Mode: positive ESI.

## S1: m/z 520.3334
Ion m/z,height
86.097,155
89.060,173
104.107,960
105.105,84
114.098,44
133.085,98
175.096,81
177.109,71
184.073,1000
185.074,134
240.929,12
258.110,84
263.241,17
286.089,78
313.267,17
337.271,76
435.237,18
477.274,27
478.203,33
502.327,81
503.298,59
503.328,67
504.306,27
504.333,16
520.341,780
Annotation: Fragments with one fitting formula: 104.107 C5H14NO+, 89.060 C4H9O2+, 86.097 C5H12N+. Often a marker: 104.107 (choline), 89.060 (polyethylene glycol unit); isomers are possible. No confident formula. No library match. Retention 535 s.

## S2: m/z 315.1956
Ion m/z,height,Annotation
67.055,163,C5H7+
77.036,135,
79.054,195,C6H7+
93.070,673,C7H9+
105.072,177,
107.086,327,C8H11+
109.100,577,
117.069,445,C9H9+
119.085,282,C9H11+
121.100,266,C9H13+
129.070,408,C10H9+
131.085,775,C10H11+
133.101,124,C10H13+
141.069,134,C11H9+
143.085,189,C11H11+
145.065,162,C10H9O+
145.100,145,
146.069,157,
147.080,357,C10H11O+
147.116,162,C11H15+
149.094,153,
157.064,345,C11H9O+
163.112,114,C11H15O+
171.080,230,C12H11O+
181.100,145,C14H13+
187.112,1000,C13H15O+
188.115,156,
213.126,144,
Annotation: Ion C20H27O3+, likely [M+H]+ of C20H26O3; structure open. Retention 535 s.
Structure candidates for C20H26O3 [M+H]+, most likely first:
  0.20 CC(C)c1ccc2c(c1)C(=O)CC1C(C)(C(=O)O)CCCC21C
  0.12 CC(C)c1ccc2c(c1)C(=O)CC1C(C)(OC=O)CCCC21C
  0.06 C=C(CO)c1ccc2c(c1)CCC1C(C)(C(=O)O)CCCC21C
  0.04 15-oxooctadeca-8,16-dien-11,13-diynyl acetate, CC=CC(=O)C#CC#CCC=CCCCCCCCOC(C)=O
  0.03 COC(=O)C1(C)CCCC2(C)c3cc(C(C)=O)ccc3CCC12
  0.55 other

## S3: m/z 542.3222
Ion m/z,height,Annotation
56.057,81,
57.033,95,C3H5O+
60.082,199,C3H10N+
68.058,64,
69.070,98,C5H9+
72.071,77,
81.069,439,C6H9+
86.097,351,C5H12N+
89.059,32,
94.080,148,
95.086,89,C7H11+
97.064,48,C6H9O+
104.107,1000,C5H14NO+
116.960,109,C2NO3P+•
117.070,36,
123.118,162,
124.085,94,
142.947,50,
149.981,37,
176.996,15,
187.113,52,
214.217,31,
Annotation: Likely the lipid LPC 18:2 (C26H50NO7P, [M+Na]+). Retention 531 s.

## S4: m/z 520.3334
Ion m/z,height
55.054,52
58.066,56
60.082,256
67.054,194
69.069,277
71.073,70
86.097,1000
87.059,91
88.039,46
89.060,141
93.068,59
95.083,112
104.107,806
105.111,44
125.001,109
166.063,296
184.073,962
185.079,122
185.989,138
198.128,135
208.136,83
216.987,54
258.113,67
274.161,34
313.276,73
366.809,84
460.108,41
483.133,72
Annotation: Fragments with one fitting formula: 104.107 C5H14NO+, 89.060 C4H9O2+, 86.097 C5H12N+, 55.054 C4H7+. Often a marker: 104.107 (choline); isomers are possible. No confident formula. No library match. Retention 538 s.

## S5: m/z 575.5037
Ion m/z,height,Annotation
57.070,107,C4H9+
67.054,146,C5H7+
69.069,36,
71.086,116,C5H11+
79.054,31,C6H7+
81.071,183,C6H9+
83.085,86,C6H11+
85.100,51,C6H13+
89.060,71,
95.085,50,C7H11+
97.100,62,
105.070,45,C8H9+
109.100,59,
111.115,41,
112.118,43,
113.098,34,
122.107,43,
123.117,67,C9H15+
135.116,29,C10H15+
137.129,47,
177.124,38,
239.237,31,C16H31O+
245.225,81,
255.175,30,C18H23O+
263.235,95,
335.259,29,
524.311,28,
575.503,1000,precursor
Annotation: Ion C37H67O4+, likely [M+H-H2O]+ of C37H68O5; structure open. Likely class: Glycerolipids. Retention 537 s.

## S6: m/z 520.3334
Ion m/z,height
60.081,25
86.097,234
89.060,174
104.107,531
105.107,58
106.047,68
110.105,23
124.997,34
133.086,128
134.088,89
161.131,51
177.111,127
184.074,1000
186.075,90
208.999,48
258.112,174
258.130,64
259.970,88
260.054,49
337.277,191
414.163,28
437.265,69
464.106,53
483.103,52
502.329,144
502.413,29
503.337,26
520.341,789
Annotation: Fragments with one fitting formula: 133.086 C6H13O3+, 104.107 C5H14NO+, 89.060 C4H9O2+, 86.097 C5H12N+. Often a marker: 104.107 (choline), 89.060 (polyethylene glycol unit); isomers are possible. No confident formula. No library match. Retention 534 s.

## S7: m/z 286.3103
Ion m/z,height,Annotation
55.054,1000,C4H7+
58.065,721,C3H8N+
59.048,81,C3H7O+
67.054,94,C5H7+
70.066,171,C4H8N+
78.994,75,
81.068,84,
91.054,297,
117.068,216,
128.063,260,
131.085,46,
159.117,104,
168.089,344,
173.060,103,
232.085,75,
Annotation: Ion formula probably C18H40NO+. Retention 532 s.

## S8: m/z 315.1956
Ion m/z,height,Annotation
93.069,42,C7H9+
95.087,37,
107.087,53,
121.105,44,
131.085,95,C10H11+
145.065,47,C10H9O+
147.081,71,C10H11O+
147.116,86,C11H15+
167.110,45,
171.079,138,
173.131,111,
184.120,34,
187.111,1000,C13H15O+
187.147,32,
188.113,164,
189.127,35,
197.131,69,
199.112,97,C14H15O+
213.129,45,
215.143,66,C15H19O+
226.167,36,
227.144,98,C16H19O+
251.177,52,
269.191,102,
271.206,273,C19H27O+
272.209,107,
275.163,39,
315.194,237,precursor
Annotation: Likely CC(C)c1ccc2c(c1)C(=O)CC1C(C)(C(=O)O)CCCC21C or a close isomer (C20H26O3, [M+H]+). Likely class: Prenol lipids. Retention 537 s.
Structure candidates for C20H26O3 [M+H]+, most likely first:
  0.25 CC(C)c1ccc2c(c1)C(=O)CC1C(C)(C(=O)O)CCCC21C
  0.04 12-Oxograndiflorenic acid, C=C1CC23CCC4C(C)(C(=O)O)CCCC4(C)C2=CC(=O)C1C3
  0.04 CC(C)c1ccc2c(c1)C(=O)CC1C(C)(OC=O)CCCC21C
  0.03 CC(C)c1ccc2c(c1)C(=O)CC1(C)C(C(=O)O)CCCC21C
  0.64 other

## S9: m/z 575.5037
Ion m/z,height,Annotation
57.070,183,C4H9+
67.056,86,
69.070,46,C5H9+
71.086,92,C5H11+
80.055,35,
81.071,307,C6H9+
83.085,160,C6H11+
85.101,57,C6H13+
87.108,40,
95.085,208,C7H11+
97.100,103,C7H13+
99.079,41,
109.101,130,C8H13+
111.080,62,C7H11O+
123.117,92,C9H15+
124.122,45,
133.032,37,
133.088,51,
133.101,42,C10H13+
147.118,57,
151.146,56,
184.074,69,C9H12O4+•
239.015,50,
239.235,132,
250.165,53,
264.241,36,
375.187,39,
575.504,1000,precursor
Annotation: Ion C37H67O4+, likely [M+H-H2O]+ of C37H68O5; structure open. Retention 529 s.

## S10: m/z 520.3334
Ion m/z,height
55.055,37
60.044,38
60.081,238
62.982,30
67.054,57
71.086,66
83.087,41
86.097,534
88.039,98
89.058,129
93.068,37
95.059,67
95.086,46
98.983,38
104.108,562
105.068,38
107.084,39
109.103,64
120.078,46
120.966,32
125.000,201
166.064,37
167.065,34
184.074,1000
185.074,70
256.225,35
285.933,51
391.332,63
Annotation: Fragments with one fitting formula: 104.108 C5H14NO+, 86.097 C5H12N+, 71.086 C5H11+, 60.081 C3H10N+. Often a marker: 104.108 (choline); isomers are possible. No confident formula. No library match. Retention 532 s.

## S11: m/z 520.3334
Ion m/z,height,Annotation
55.054,115,C4H7+
60.082,369,
67.055,141,C5H7+
69.070,196,C5H9+
70.029,69,
79.053,27,
81.069,39,
86.097,1000,
87.099,37,
88.022,21,
89.048,46,
97.063,22,
98.985,62,
104.106,198,
105.069,71,
105.110,61,
124.999,360,
126.005,33,
127.006,76,
140.922,24,
155.008,29,
163.013,32,
166.063,97,
168.068,76,
175.013,22,
184.073,176,C9H12O4+•
211.147,80,C16H19+
277.192,22,
Annotation: Ion formula probably C22H50NO12+. This scan alone may not settle the call. Retention 535 s.

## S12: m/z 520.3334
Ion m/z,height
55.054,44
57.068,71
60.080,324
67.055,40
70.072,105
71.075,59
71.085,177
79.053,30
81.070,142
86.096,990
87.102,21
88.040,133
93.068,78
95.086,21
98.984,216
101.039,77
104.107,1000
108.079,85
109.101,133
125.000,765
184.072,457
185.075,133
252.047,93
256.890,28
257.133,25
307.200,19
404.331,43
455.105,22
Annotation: Fragments with one fitting formula: 109.101 C8H13+, 104.107 C5H14NO+, 88.040 C3H6NO2+, 86.096 C5H12N+, 81.070 C6H9+, 71.085 C5H11+, 60.080 C3H10N+. Often a marker: 104.107 (choline); isomers are possible. No confident formula. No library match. Retention 535 s.

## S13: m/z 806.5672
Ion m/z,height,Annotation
55.055,87,
57.070,52,C4H9+
67.055,459,C5H7+
69.069,253,C5H9+
71.074,98,
79.053,117,C6H7+
81.071,51,C6H9+
83.086,93,C6H11+
85.101,86,C6H13+
86.097,428,C5H12N+
87.099,52,
95.086,412,C7H11+
96.082,43,C6H10N+
97.067,36,
107.086,52,C8H11+
108.081,35,
109.101,63,C8H13+
110.021,63,C3H5NNaO2+
110.106,50,
111.116,72,
123.116,87,
135.113,58,
146.981,1000,
198.975,43,
233.230,35,
257.223,60,
383.215,72,
654.916,34,
Annotation: Ion formula probably C44H82NNaO8P+. Likely class: Glycerophospholipids. This scan alone may not settle the call. Retention 538 s.

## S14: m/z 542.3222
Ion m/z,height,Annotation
85.100,11,
86.096,156,C5H12N+
87.100,18,
94.074,23,
104.107,1000,C5H14NO+
105.111,19,
109.102,20,
146.983,38,
153.126,20,
161.132,16,
175.147,17,
176.991,11,
187.109,11,
196.024,15,
207.996,18,
359.255,13,
395.145,10,
424.209,11,
439.219,26,
451.158,23,
483.125,11,
483.249,598,C23H41NaO7P+
484.252,238,
485.253,41,
487.091,12,
525.076,22,
525.404,24,
542.321,412,precursor
Annotation: Ion C26H50NNaO7P+, likely [M+Na]+ of C26H50NO7P; structure open. Likely class: Glycerophospholipids. Retention 528 s.

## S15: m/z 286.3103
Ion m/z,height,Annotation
55.055,1000,C4H7+
57.070,889,C4H9+
58.065,558,C3H8N+
64.978,108,
69.070,248,C5H9+
70.067,130,
77.039,110,
83.086,123,C6H11+
85.100,334,
91.055,91,
95.084,136,
105.070,360,
107.084,124,
119.051,42,
119.086,162,
166.190,21,
189.095,140,
190.805,31,
193.101,125,
247.100,68,
268.297,189,
Annotation: Ion C18H40NO+, likely [M+H]+ of C18H39NO; structure open. Retention 532 s.

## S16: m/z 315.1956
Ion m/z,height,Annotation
55.055,1000,C4H7+
59.049,292,C3H7O+
65.038,285,C5H5+
67.055,223,C5H7+
79.054,751,C6H7+
81.069,462,
91.054,895,C7H7+
93.070,279,C7H9+
105.069,396,C8H9+
109.102,198,
110.104,180,
115.054,616,C9H7+
116.060,546,
117.069,478,C9H9+
118.079,192,C9H10+•
128.062,839,C10H8+•
129.070,645,C10H9+
131.086,262,C10H11+
145.064,219,C10H9O+
153.069,288,C12H9+
154.077,273,C12H10+•
157.064,210,C11H9O+
165.070,409,C13H9+
169.066,203,C12H9O+
171.080,246,C12H11O+
178.075,199,
179.085,194,
197.097,185,C14H13O+
Annotation: Ion C20H27O3+, likely [M+H]+ of C20H26O3; structure open. Retention 534 s.

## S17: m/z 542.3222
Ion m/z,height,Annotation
65.039,99,C5H5+
69.053,60,
69.070,86,C5H9+
74.026,22,
83.085,122,C6H11+
85.064,25,
86.097,514,C5H12N+
87.099,141,
88.039,117,C3H6NO2+
88.104,110,
95.085,148,C7H11+
104.106,1000,C5H14NO+
124.999,123,
128.072,82,
129.069,90,C10H9+
161.123,153,
181.102,112,C14H13+
215.143,109,C15H19O+
303.214,25,
316.785,73,
319.195,77,
Annotation: Tentatively the lipid LPC 18:2 (C26H50NO7P, [M+Na]+). Retention 533 s.

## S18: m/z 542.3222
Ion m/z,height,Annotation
59.050,83,C3H7O+
69.071,73,C5H9+
72.081,98,C4H10N+
86.097,100,C5H12N+
104.107,1000,C5H14NO+
105.107,21,
131.085,32,
146.104,76,
146.982,191,C2H5NaO4P+
149.144,27,
185.969,24,
251.216,42,
251.241,92,
265.162,52,
280.041,57,
347.182,48,
364.305,22,
365.320,25,
366.315,65,
382.188,29,
392.303,44,
457.229,44,
483.247,424,C23H41NaO7P+
484.250,93,
487.216,52,
498.219,18,
499.274,29,
542.323,313,precursor
Annotation: Ion C26H50NNaO7P+, likely [M+Na]+ of C26H50NO7P; structure open. Likely class: Glycerophospholipids. Retention 533 s.

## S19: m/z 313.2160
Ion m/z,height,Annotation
69.071,54,C5H9+
81.071,68,C6H9+
95.084,81,
115.074,107,
129.069,39,
131.084,65,
145.102,41,C11H13+
147.081,80,C10H11O+
147.116,208,C11H15+
148.119,47,
157.065,53,C11H9O+
169.101,154,C13H13+
173.131,129,
185.132,78,C14H17+
187.112,1000,C13H15O+
188.115,121,
189.128,41,C13H17O+
197.134,43,
199.112,68,C14H15O+
201.123,62,
211.147,225,C16H19+
212.151,47,
225.164,119,C17H21+
227.143,113,C16H19O+
251.178,48,
267.210,276,C20H27+
269.190,62,C19H25O+
271.206,35,
Annotation: Ion C21H29O2+, likely [M+H]+ of C21H28O2; structure open. Likely class: Prenol lipids. Retention 534 s.

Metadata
Organism: Tolypocladium inflatum
MS platform: 6545 Q-TOF LC/MS
Preparation in this study: Fungal extracts were prefractionated and further separated by HPLC; fractions analysed on an Agilent 6545 Q-TOF LC/MS.
Study: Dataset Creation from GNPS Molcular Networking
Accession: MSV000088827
